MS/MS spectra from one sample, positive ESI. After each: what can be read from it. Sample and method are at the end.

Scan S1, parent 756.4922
{"msms": [[57.070, 39], [69.070, 29], [71.085, 70, "C5H11+"], [81.070, 56, "C6H9+"], [85.101, 66, "C6H13+"], [95.085, 108, "C7H11+"], [97.101, 31], [109.028, 28], [109.101, 94, "C8H13+"], [111.117, 37], [123.117, 67, "C9H15+"], [137.132, 34], [184.074, 110, "C9H12O4+•"], [191.001, 51, "C6H7O5S+"], [211.206, 167, "C14H27O+"], [229.216, 64, "C14H29O2+"], [285.242, 1000, "C17H33O3+"], [495.440, 93, "C31H59O4+"]]}
ID: Probably SQDG 28:0, C37H70O12S, as [M+NH4]+. Eluted at 23.5 min.

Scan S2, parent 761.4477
{"msms": [[63.940, 51], [115.036, 78, "C3H8NaO3+"], [149.021, 88, "C6H6NaO3+"], [184.074, 186, "C9H12O4+•"], [213.012, 50], [230.993, 175], [236.149, 141], [249.003, 155], [285.242, 530, "C17H33O3+"], [307.225, 120, "C17H32NaO3+"], [318.866, 58], [320.139, 52], [325.235, 1000, "C17H34NaO4+"], [334.406, 54], [457.383, 60, "C29H54NaS+"], [535.369, 84], [535.433, 926, "C31H60NaO5+"], [695.052, 52]]}
ID: A weak lead: SQDG 28:0, C37H70O12S, [M+Na]+. Eluted at 23.6 min.

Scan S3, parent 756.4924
{"msms": [[57.070, 40, "C4H9+"], [69.070, 31], [71.085, 69, "C5H11+"], [81.070, 63, "C6H9+"], [85.101, 56, "C6H13+"], [95.085, 126, "C7H11+"], [97.101, 42, "C7H13+"], [109.101, 97, "C8H13+"], [111.117, 35], [123.117, 60, "C9H15+"], [127.039, 35], [137.133, 30], [184.073, 83], [191.001, 48, "C6H7O5S+"], [211.205, 143, "C14H27O+"], [229.216, 70, "C14H29O2+"], [285.242, 1000, "C17H33O3+"], [495.454, 82, "C35H59O+"]]}
ID: Probably SQDG 28:0, C37H70O12S, as [M+NH4]+. Eluted at 23.6 min.

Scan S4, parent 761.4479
{"msms": [[130.976, 49], [136.068, 49], [149.021, 85, "C6H6NaO3+"], [169.047, 48, "C6H10NaO4+"], [170.195, 50], [184.074, 135, "C9H12O4+•"], [230.994, 128, "C6H8NaO6S+"], [236.149, 51], [249.003, 171], [285.243, 432, "C17H33O3+"], [307.227, 100, "C19H31O3+"], [325.235, 1000, "C17H34NaO4+"], [341.054, 88, "C11H17O10S+"], [417.268, 67], [453.284, 49], [535.451, 782, "C32H64NaO2S+"], [546.425, 49], [735.571, 51]]}
ID: Likely formula C37H70O12S ([M+Na]+, ion C37H70NaO12S+). A better scan would help confirm this. Eluted at 23.6 min.

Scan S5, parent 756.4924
{"msms": [[57.070, 27], [71.085, 71, "C5H11+"], [81.070, 63, "C6H9+"], [83.086, 28], [85.101, 76, "C6H13+"], [95.085, 106, "C7H11+"], [97.102, 38], [109.029, 26], [109.101, 87, "C8H13+"], [123.117, 47, "C9H15+"], [127.040, 25], [137.133, 29], [184.073, 73], [191.001, 44, "C6H7O5S+"], [211.205, 143, "C14H27O+"], [229.215, 53, "C14H29O2+"], [285.242, 1000, "C17H33O3+"], [495.455, 95, "C35H59O+"]]}
ID: Probably SQDG 28:0, C37H70O12S, as [M+NH4]+. Eluted at 23.7 min.

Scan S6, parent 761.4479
{"msms": [[88.889, 52], [104.885, 49], [115.947, 51], [116.003, 50], [149.021, 69, "C6H6NaO3+"], [184.074, 130, "C9H12O4+•"], [225.273, 49], [230.995, 170], [249.004, 240, "C6H10NaO7S+"], [285.243, 497, "C17H33O3+"], [307.226, 123, "C19H31O3+"], [325.235, 1000, "C17H34NaO4+"], [341.056, 85], [355.122, 55, "C13H23O11+"], [535.368, 124], [535.451, 704, "C32H64NaO2S+"], [648.818, 53], [713.280, 61]]}
ID: Likely formula C37H70O12S ([M+Na]+, ion C37H70NaO12S+). Likely class: Glycerolipids. A better scan would help confirm this. Eluted at 23.8 min.

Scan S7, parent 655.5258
{"msms": [[97.101, 101, "C7H13+"], [116.034, 98, "C4H6NO3+"], [120.065, 85, "C4H10NO3+"], [130.050, 116, "C5H8NO3+"], [145.061, 1000, "C5H9N2O3+"], [159.076, 936, "C6H11N2O3+"], [181.025, 129, "C7H5N2O4+"], [237.221, 85, "C16H29O+"], [283.109, 77], [312.255, 143], [313.121, 235], [326.271, 183, "C22H34N2+•"], [369.185, 116], [377.283, 98], [395.292, 259], [413.308, 101], [543.198, 96], [632.368, 64]]}
ID: Likely formula C37H70N2O7 ([M+H]+, ion C37H71N2O7+). Likely class: Carboxylic acids and derivatives. Eluted at 23.9 min.
Ranked candidates for C37H70N2O7 [M+H]+: 0.30 CC(C)CCCCCCCCCCCC(=O)OC(CCCCCCCCCCCC(C)C)CC(=O)NCC(=O)NC(CO)C(=O)O; 0.13 NAGlySer 15:0/17:0, CCCCCCCCCCCCCCC(=O)OC(CCCCCCCC)CCCCCCCC(=O)NCC(=O)NC(CO)C(=O)O; 0.57 other

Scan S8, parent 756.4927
{"msms": [[57.069, 34], [71.085, 100, "C5H11+"], [81.070, 51, "C6H9+"], [83.086, 26], [85.101, 59, "C6H13+"], [95.085, 104, "C7H11+"], [97.101, 39], [109.101, 80, "C8H13+"], [111.117, 45, "C8H15+"], [123.117, 61, "C9H15+"], [127.039, 24], [137.132, 32], [184.073, 81], [191.001, 56, "C6H7O5S+"], [211.206, 156, "C14H27O+"], [229.217, 72, "C14H29O2+"], [285.243, 1000, "C17H33O3+"], [495.440, 78, "C31H59O4+"]]}
ID: Probably SQDG 28:0, C37H70O12S, as [M+NH4]+. Eluted at 23.9 min.

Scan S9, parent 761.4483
{"msms": [[95.085, 90, "C7H11+"], [115.037, 65, "C3H8NaO3+"], [149.021, 89, "C6H6NaO3+"], [163.888, 58], [173.172, 53], [184.074, 108, "C9H12O4+•"], [230.994, 170, "C6H8NaO6S+"], [245.807, 53], [285.243, 520, "C17H33O3+"], [300.062, 59], [307.227, 104, "C19H31O3+"], [319.859, 53], [325.235, 1000, "C17H34NaO4+"], [341.054, 111, "C11H17O10S+"], [453.288, 66, "C22H45O7S+"], [535.433, 801, "C31H60NaO5+"], [645.527, 54], [697.187, 61]]}
ID: A weak lead: SQDG 28:0, C37H70O12S, [M+Na]+. Eluted at 23.9 min.

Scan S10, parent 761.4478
{"msms": [[109.102, 91], [136.030, 59], [149.022, 89, "C6H6NaO3+"], [184.073, 59], [185.848, 60], [218.758, 65], [230.996, 102, "C8H7O6S+"], [249.005, 181, "C8H9O7S+"], [285.242, 443, "C17H33O3+"], [299.062, 90], [307.227, 171, "C19H31O3+"], [325.235, 1000, "C17H34NaO4+"], [341.056, 107], [417.264, 64], [468.876, 64], [535.451, 748, "C32H64NaO2S+"], [630.973, 60], [710.457, 63]]}
ID: Likely formula C37H70O12S ([M+Na]+, ion C37H70NaO12S+). Likely class: Glycerolipids. A better scan would help confirm this. Eluted at 23.9 min.

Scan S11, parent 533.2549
{"msms": [[264.269, 501], [265.272, 116], [278.285, 76], [433.239, 72, "C29H29N4+"], [446.208, 36], [460.226, 216], [461.233, 268, "C30H29N4O+"], [473.231, 26], [476.260, 39], [477.272, 37], [487.253, 37], [489.264, 23], [500.218, 73], [504.253, 31], [505.261, 116], [515.244, 904, "C33H31N4O2+"], [518.229, 47], [533.254, 1000, "C33H33N4O3+ (precursor)"]]}
ID: Ion formula probably C33H33N4O3+. Eluted at 24.0 min.
Ranked candidates for C33H32N4O3 [M+H]+: 0.13 C=CC1=C(C)C2=NC1=CC1=NC(=CC3=C(C)C4=C(O)C5(O)C(=O)CCC6C(=C5C4=N3)NC(=C2)C6C)C(CC)=C1C; 0.87 other

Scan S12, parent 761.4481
{"msms": [[61.052, 51], [95.085, 58, "C7H11+"], [149.020, 97], [184.073, 135, "C9H12O4+•"], [210.241, 61], [230.994, 126, "C6H8NaO6S+"], [234.993, 72, "C3H7O12+"], [249.004, 157, "C6H10NaO7S+"], [285.242, 387, "C17H33O3+"], [302.783, 54], [307.224, 124, "C17H32NaO3+"], [324.968, 52], [325.235, 1000, "C17H34NaO4+"], [415.908, 60], [453.291, 58], [535.434, 750], [603.430, 61, "C33H63O7S+"], [615.805, 53]]}
ID: A weak lead: SQDG 28:0, C37H70O12S, [M+Na]+. Eluted at 24.1 min.

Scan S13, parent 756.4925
{"msms": [[57.069, 34], [71.085, 69, "C5H11+"], [81.070, 61, "C6H9+"], [83.085, 28], [85.101, 59, "C6H13+"], [95.085, 113, "C7H11+"], [97.101, 44, "C7H13+"], [109.101, 86, "C8H13+"], [111.117, 48, "C8H15+"], [123.117, 67, "C9H15+"], [127.039, 34], [137.132, 36], [184.073, 78], [191.000, 59, "C6H7O5S+"], [211.206, 143, "C14H27O+"], [229.215, 84, "C14H29O2+"], [285.242, 1000, "C17H33O3+"], [495.441, 73, "C31H59O4+"]]}
ID: Probably SQDG 28:0, C37H70O12S, as [M+NH4]+. Eluted at 24.1 min.

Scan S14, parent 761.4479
{"msms": [[62.924, 61], [95.085, 61, "C7H11+"], [100.038, 53], [125.000, 55], [125.073, 59], [129.010, 55], [149.020, 93], [184.073, 71], [185.051, 55], [230.992, 103], [249.003, 132], [285.243, 493, "C17H33O3+"], [307.224, 138, "C17H32NaO3+"], [325.235, 1000, "C17H34NaO4+"], [341.053, 102, "C11H17O10S+"], [417.723, 55], [436.130, 59], [535.433, 843, "C31H60NaO5+"]]}
ID: A weak lead: SQDG 28:0, C37H70O12S, [M+Na]+. Eluted at 24.1 min.

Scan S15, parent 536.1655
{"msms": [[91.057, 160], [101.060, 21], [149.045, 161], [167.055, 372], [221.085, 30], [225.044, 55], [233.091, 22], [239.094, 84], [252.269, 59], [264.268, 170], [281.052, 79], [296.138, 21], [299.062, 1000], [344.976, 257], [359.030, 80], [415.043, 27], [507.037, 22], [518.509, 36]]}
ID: Reads as siloxane background ion. Eluted at 24.1 min.

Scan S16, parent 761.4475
{"msms": [[95.085, 67, "C7H11+"], [118.948, 81], [184.073, 112, "C9H12O4+•"], [196.220, 74], [205.893, 69], [230.994, 173, "C6H8NaO6S+"], [249.004, 170, "C6H10NaO7S+"], [262.316, 66], [285.242, 471, "C17H33O3+"], [307.174, 73], [307.229, 83], [325.235, 1000, "C17H34NaO4+"], [341.052, 115, "C9H18NaO10S+"], [374.015, 67], [410.184, 71], [516.308, 73], [535.432, 638, "C31H60NaO5+"], [728.815, 106]]}
ID: A weak lead: SQDG 28:0, C37H70O12S, [M+Na]+. Eluted at 24.2 min.

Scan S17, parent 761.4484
{"msms": [[60.074, 70], [63.908, 64], [159.003, 57], [184.072, 79], [205.234, 75], [219.185, 57], [229.216, 71, "C14H29O2+"], [230.993, 167], [249.004, 239, "C6H10NaO7S+"], [280.214, 76], [285.242, 539, "C17H33O3+"], [300.058, 68], [307.224, 180, "C17H32NaO3+"], [325.234, 1000, "C17H34NaO4+"], [383.187, 72, "C18H32NaO5S+"], [405.009, 69], [497.195, 67], [535.432, 823]]}
ID: A weak lead: SQDG 28:0, C37H70O12S, [M+Na]+. Eluted at 24.3 min.

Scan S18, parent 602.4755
{"msms": [[362.267, 1000, "C20H37NNaO3+"], [363.269, 82], [602.476, 925, "C35H65NNaO5+ (precursor)"]]}
ID: Ion formula probably C35H65NNaO5+. Eluted at 24.3 min.
Ranked candidates for C35H65NO5 [M+Na]+: 0.42 COC(=O)CNC(=O)CC(CCCCCCCCCCCC(C)C)OC(=O)CCC=CCCCCCCCC(C)C; 0.58 other

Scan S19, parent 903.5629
{"msms": [[451.215, 75, "C33H27N2+"], [465.227, 155], [466.236, 128], [477.271, 68, "C24H37N4O6+"], [493.260, 194, "C31H33N4O2+"], [503.244, 750, "C32H31N4O2+"], [521.255, 432, "C32H33N4O3+"], [523.234, 76, "C31H31N4O4+"], [537.183, 68], [537.266, 705, "C38H35NO2+•"], [538.192, 94], [538.273, 1000, "C38H36NO2+"], [547.235, 188, "C33H31N4O4+"], [565.174, 81], [565.264, 725, "C30H37N4O7+"], [581.296, 78, "C31H41N4O7+"], [607.279, 93, "C37H39N2O6+"], [625.289, 90, "C37H41N2O7+"]]}
ID: Ion formula probably C55H75N4O7+. Eluted at 24.3 min.
Ranked candidates for C55H74N4O7 [M+H]+: 0.11 C=Cc1c(C)c2cc3nc(c4c5nc(cc6[nH]c(cc1[nH]2)c(C)c6CC)C(C)=C5C(=O)OC4(O)C(=O)OC)C(CCC(=O)OCC=C(C)CCCC(C)CCCC(C)CCCC(C)C)C3C; 0.89 other

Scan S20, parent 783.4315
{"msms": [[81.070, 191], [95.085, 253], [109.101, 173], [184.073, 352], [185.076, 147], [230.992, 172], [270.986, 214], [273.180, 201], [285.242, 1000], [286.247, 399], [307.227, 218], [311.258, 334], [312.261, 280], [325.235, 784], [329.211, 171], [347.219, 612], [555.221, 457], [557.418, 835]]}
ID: Small ions: 109.101 C8H13+, 95.085 C7H11+, 81.070 C6H9+. Formula: undetermined. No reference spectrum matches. Eluted at 24.7 min.

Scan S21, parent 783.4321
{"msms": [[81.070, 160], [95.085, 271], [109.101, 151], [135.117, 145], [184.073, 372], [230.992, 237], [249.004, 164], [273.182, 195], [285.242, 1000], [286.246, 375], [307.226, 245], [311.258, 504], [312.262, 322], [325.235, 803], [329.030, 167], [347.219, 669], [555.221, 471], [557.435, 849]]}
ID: Small ions: 135.117 C10H15+, 109.101 C8H13+, 95.085 C7H11+, 81.070 C6H9+. Formula: undetermined. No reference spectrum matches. Eluted at 24.7 min.

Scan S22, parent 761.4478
{"msms": [[85.101, 49, "C6H13+"], [95.085, 80, "C7H11+"], [135.117, 109, "C10H15+"], [149.021, 96, "C6H6NaO3+"], [149.132, 73, "C11H17+"], [184.074, 76], [195.003, 222], [215.180, 83, "C16H23+"], [230.994, 142, "C6H8NaO6S+"], [233.189, 67, "C16H25O+"], [249.004, 138, "C6H10NaO7S+"], [285.242, 499, "C17H33O3+"], [307.227, 152, "C19H31O3+"], [325.235, 1000, "C17H34NaO4+"], [341.053, 104, "C11H17O10S+"], [382.179, 51], [535.369, 71], [535.433, 814, "C31H60NaO5+"]]}
ID: A weak lead: SQDG 28:0, C37H70O12S, [M+Na]+. Eluted at 24.8 min.

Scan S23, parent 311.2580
{"msms": [[55.054, 139, "C4H7+"], [57.033, 168, "C3H5O+"], [67.054, 258, "C5H7+"], [69.070, 639, "C5H9+"], [81.070, 546, "C6H9+"], [83.085, 691, "C6H11+"], [93.070, 300, "C7H9+"], [95.085, 592, "C7H11+"], [97.064, 147, "C6H9O+"], [97.101, 596, "C7H13+"], [107.085, 266, "C8H11+"], [109.101, 224, "C8H13+"], [111.117, 178, "C8H15+"], [121.101, 609, "C9H13+"], [135.117, 475, "C10H15+"], [137.132, 134, "C10H17+"], [149.133, 222, "C11H17+"], [311.258, 1000, "C19H35O3+ (precursor)"]]}
ID: Likely formula C19H36O4 ([M+H-H2O]+, ion C19H35O3+). Likely class: Glycerolipids. Eluted at 24.9 min.

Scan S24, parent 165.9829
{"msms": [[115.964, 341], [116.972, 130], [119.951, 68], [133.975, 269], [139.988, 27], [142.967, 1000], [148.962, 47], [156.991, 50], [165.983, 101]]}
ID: Reads as inorganic or metal-containing ion. Eluted at 24.9 min.

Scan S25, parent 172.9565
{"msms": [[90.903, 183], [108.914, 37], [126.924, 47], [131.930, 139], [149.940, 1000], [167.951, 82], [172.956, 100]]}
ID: Reads as inorganic or metal-containing ion. Eluted at 25.0 min.

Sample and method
Source given for the study: environmental samples
Acquired on: Q Exactive
Preparation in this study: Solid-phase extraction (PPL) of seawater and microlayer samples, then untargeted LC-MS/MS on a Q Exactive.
Extract: solid-phase extraction (PPL)
Material: total organic matter
Setting: seaspray mesocosm
Project: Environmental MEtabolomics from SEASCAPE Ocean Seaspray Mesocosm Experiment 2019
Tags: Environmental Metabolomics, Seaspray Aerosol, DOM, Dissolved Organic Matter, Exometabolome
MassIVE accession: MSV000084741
